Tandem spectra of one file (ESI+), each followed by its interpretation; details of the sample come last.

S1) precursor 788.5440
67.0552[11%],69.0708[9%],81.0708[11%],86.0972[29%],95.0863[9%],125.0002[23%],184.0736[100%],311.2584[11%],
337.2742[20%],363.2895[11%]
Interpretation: Probably PS 36:2, C42H78NO10P, as [M+H]+. Estimated probability 0.81. tR 4.1 min. CE 40.
Peak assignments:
67.0552: C5H7+
69.0708: C5H9+
81.0708: C6H9+
86.0972: C5H12N+
95.0863: C7H11+
125.0002: C2H6O4P+
184.0736: C5H15NO4P+

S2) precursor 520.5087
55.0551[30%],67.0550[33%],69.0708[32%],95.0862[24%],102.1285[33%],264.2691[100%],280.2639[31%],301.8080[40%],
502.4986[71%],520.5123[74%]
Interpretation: Ion formula C34H66NO2+; adduct and structure open. Estimated probability 0.99. tR 4.1 min. CE 40.
Peak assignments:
55.0551: C4H7+
67.0550: C5H7+
69.0708: C5H9+
95.0862: C7H11+
102.1285: C6H16N+
520.5123: C34H66NO2+ (precursor)

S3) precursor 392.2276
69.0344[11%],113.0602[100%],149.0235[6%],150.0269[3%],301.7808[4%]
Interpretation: [M+NH4]+ of C18H30O8; best candidate, uncertain: C=C(C)C(=O)OCCOCCOCCOCCOCCOC(=O)C(=C)C. Estimated probability 0.68. tR 4.1 min. CE 40.
Peak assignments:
69.0344: C4H5O+
113.0602: C6H9O2+
149.0235: C8H5O3+
Ranked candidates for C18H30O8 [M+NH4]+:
C=C(C)C(=O)OCCOCCOCCOCCOCCOC(=O)C(=C)C (68%)
not listed (32%)

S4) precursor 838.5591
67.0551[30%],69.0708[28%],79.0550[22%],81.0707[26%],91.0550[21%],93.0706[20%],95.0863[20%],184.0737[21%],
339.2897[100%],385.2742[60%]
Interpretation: Ion formula C46H81NO10P+; adduct and structure open. Likely class: Glycerophospholipids. Estimated probability 0.98. tR 4.1 min. CE 40.
Peak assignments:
67.0551: C5H7+
69.0708: C5H9+
79.0550: C6H7+
81.0707: C6H9+
91.0550: C7H7+
93.0706: C7H9+
95.0863: C7H11+
184.0737: C5H15NO4P+
385.2742: C18H42O6P+

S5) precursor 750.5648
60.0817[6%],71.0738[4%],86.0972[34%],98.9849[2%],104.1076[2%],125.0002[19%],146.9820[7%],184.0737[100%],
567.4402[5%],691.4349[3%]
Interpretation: Ion formula C40H81NO9P+; adduct and structure open. Likely class: Glycerophospholipids. Estimated probability 1.00. tR 4.2 min. CE 40.
Peak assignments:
60.0817: C3H10N+
86.0972: C5H12N+
125.0002: C2H6O4P+
184.0737: C5H15NO4P+
567.4402: C30H64O7P+

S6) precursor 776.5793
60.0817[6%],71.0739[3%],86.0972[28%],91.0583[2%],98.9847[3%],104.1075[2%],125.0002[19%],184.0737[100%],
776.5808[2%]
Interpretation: Likely formula C42H82NO9P ([M+H]+, ion C42H83NO9P+). Likely class: Glycerophospholipids. Estimated probability 0.85. tR 4.2 min. CE 40.
Peak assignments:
60.0817: C3H10N+
86.0972: C5H12N+
125.0002: C2H6O4P+
184.0737: C5H15NO4P+
776.5808: C42H83NO9P+ (precursor)

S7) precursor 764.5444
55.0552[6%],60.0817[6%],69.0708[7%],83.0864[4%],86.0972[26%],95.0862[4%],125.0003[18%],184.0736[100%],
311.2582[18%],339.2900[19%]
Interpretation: Best ion formula, uncertain: C40H79NO10P+. Likely class: Glycerophospholipids. Estimated probability 0.59. tR 4.2 min. CE 40.
Peak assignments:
55.0552: C4H7+
60.0817: C3H10N+
69.0708: C5H9+
83.0864: C6H11+
86.0972: C5H12N+
95.0862: C7H11+
125.0003: C2H6O4P+
184.0736: C5H15NO4P+

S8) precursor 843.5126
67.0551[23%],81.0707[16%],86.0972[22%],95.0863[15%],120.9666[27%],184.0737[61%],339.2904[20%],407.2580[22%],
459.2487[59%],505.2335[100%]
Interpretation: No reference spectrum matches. No confident formula. Fragments with one fitting formula: 95.0863 C7H11+, 86.0972 C5H12N+, 81.0707 C6H9+, 67.0551 C5H7+. tR 4.2 min. CE 40.

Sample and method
Species: Homo sapiens; Rickettsia parkeri
Acquired on: Thermo Q Exactive HF hybrid Orbitrap
This injection: treatment: Rickettsia parkeri infection; strain: A549; material: A549 cells; time: 4 days
Data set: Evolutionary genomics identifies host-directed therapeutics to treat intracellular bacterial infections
